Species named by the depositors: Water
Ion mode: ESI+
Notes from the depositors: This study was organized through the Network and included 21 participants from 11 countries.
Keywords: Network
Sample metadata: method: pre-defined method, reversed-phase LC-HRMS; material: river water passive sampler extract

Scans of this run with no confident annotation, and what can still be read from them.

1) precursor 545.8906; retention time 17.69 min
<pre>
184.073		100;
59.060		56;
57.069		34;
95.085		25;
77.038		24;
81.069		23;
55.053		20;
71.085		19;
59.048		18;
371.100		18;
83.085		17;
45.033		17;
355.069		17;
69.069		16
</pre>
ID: No confident match or formula.

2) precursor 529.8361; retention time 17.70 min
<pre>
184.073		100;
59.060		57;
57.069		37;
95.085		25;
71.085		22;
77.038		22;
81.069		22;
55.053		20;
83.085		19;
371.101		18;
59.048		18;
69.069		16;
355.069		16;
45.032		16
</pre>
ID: Unassigned.

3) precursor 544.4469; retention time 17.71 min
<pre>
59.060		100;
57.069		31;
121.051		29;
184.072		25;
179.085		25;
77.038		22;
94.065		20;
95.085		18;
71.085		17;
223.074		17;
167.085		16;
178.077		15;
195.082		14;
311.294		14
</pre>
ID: By mass alone: 121.051 C5H5N4+, 94.065 C6H8N+.

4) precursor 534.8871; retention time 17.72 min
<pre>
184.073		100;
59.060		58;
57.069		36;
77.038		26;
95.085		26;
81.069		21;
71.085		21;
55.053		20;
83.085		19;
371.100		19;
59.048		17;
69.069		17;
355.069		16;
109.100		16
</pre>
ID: No confident match or formula.

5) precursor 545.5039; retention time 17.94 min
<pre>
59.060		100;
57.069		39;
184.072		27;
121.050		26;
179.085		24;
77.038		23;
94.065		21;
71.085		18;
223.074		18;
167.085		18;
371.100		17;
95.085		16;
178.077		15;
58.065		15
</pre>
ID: Not annotated.

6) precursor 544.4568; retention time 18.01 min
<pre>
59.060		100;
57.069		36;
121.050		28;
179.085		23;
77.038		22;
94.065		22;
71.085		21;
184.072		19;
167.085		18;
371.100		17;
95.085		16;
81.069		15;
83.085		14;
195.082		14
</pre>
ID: By mass alone: 121.050 C4H9O4+.

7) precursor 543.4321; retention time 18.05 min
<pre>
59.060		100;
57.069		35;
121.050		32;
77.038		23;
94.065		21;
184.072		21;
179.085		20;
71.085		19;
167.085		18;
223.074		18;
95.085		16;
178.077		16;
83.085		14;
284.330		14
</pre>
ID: By mass alone: 94.065 C6H8N+.

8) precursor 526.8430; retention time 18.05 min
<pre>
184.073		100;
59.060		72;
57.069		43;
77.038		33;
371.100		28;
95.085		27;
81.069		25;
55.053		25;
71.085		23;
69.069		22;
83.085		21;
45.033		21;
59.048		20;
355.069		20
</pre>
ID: No confident match or formula.
